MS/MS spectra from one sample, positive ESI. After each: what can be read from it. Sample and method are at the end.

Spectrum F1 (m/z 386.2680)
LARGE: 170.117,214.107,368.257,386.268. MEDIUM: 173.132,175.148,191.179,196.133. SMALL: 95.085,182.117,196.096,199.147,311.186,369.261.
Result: C24H36NO3+; most likely C24H35NO3 as [M+H]+. No structure assigned. (p = 0.92). Elutes at 11.2 min.
Assigned peaks: 95.085 C7H11+ | 170.117 C9H16NO2+ | 173.132 C13H17+ | 175.148 C13H19+ | 182.117 C10H16NO2+ | 191.179 C14H23+ | 196.096 C10H14NO3+ | 196.133 C11H18NO2+ | 199.147 C15H19+ | 368.257 C24H34NO2+ loss of H2O | 386.268 precursor

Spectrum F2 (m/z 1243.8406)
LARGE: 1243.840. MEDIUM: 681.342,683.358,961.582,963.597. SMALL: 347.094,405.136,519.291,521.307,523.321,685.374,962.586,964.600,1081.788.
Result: Mass differences fit C6H10O5 to 1081.788. No formula scored well. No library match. Elutes at 11.3 min.

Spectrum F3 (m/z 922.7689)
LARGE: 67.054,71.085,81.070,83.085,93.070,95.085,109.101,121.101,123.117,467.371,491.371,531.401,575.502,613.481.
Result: Tentative composition C55H104NO9+. Elutes at 11.3 min.
Assigned peaks: 67.054 C5H7+ | 71.085 C5H11+ | 81.070 C6H9+ | 83.085 C6H11+ | 93.070 C7H9+ | 95.085 C7H11+ | 109.101 C8H13+ | 121.101 C9H13+ | 123.117 C9H15+ | 467.371 C28H51O5+ | 491.371 C30H51O5+ | 575.502 C37H67O4+

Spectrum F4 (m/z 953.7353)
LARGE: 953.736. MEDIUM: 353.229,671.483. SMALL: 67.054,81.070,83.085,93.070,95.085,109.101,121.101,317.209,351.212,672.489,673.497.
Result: Tentative composition C57H102NaO9+. Elutes at 11.3 min.
Assigned peaks: 67.054 C5H7+ | 81.070 C6H9+ | 83.085 C6H11+ | 93.070 C7H9+ | 95.085 C7H11+ | 109.101 C8H13+ | 121.101 C9H13+ | 317.209 C18H30NaO3+ | 351.212 C18H32NaO5+ | 353.229 C18H34NaO5+ | 671.483 C39H68NaO7+ | 953.736 precursor

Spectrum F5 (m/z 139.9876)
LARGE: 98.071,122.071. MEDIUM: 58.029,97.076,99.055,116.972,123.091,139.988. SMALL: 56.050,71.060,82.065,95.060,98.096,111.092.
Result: No formula scored well. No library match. Elutes at 11.3 min.

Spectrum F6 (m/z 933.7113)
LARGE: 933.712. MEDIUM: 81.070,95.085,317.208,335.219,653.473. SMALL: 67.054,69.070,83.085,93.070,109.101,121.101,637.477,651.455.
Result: Tentative composition C57H98NaO8+. Elutes at 11.3 min.
Assigned peaks: 67.054 C5H7+ | 69.070 C5H9+ | 81.070 C6H9+ | 83.085 C6H11+ | 93.070 C7H9+ | 95.085 C7H11+ | 109.101 C8H13+ | 121.101 C9H13+ | 317.208 C18H30NaO3+ | 335.219 C18H32NaO4+ | 637.477 C39H66NaO5+ | 653.473 C39H66NaO6+ | 933.712 precursor

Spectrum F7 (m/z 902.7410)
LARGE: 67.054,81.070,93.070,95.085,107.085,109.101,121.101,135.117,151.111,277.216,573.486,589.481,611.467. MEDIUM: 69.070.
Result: Tentative composition C55H100NO8+. Elutes at 11.2 min.
Assigned peaks: 67.054 C5H7+ | 69.070 C5H9+ | 81.070 C6H9+ | 93.070 C7H9+ | 95.085 C7H11+ | 107.085 C8H11+ | 109.101 C8H13+ | 121.101 C9H13+ | 135.117 C10H15+ | 151.111 C10H15O+ | 277.216 C18H29O2+ | 573.486 C37H65O4+ | 589.481 C37H65O5+

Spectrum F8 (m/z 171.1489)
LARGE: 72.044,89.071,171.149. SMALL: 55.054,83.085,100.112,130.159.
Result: [M+H]+ of C9H18N2O; best candidate, uncertain: 3-Cyclohexyl-1,1-dimethylurea, CN(C)C(=O)NC1CCCCC1. (p = 0.53). Elutes at 11.2 min.
Assigned peaks: 72.044 C3H6NO+ loss of C6H13N | 83.085 C6H11+ loss of C3H8N2O | 89.071 C3H9N2O+ loss of C6H10 | 100.112 C6H14N+ loss of C3H5NO | 171.149 precursor
Chance of each structure for C9H18N2O [M+H]+: 0.53 3-Cyclohexyl-1,1-dimethylurea, CN(C)C(=O)NC1CCCCC1 | 0.47 none of these

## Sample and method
Acquired on: Q Exactive
Method: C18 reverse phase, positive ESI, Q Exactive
Run type: pooled QC
Dataset: Chemical and Genetic Fungal Diversity
Tags: LCMS, ALTERNARIA
Repository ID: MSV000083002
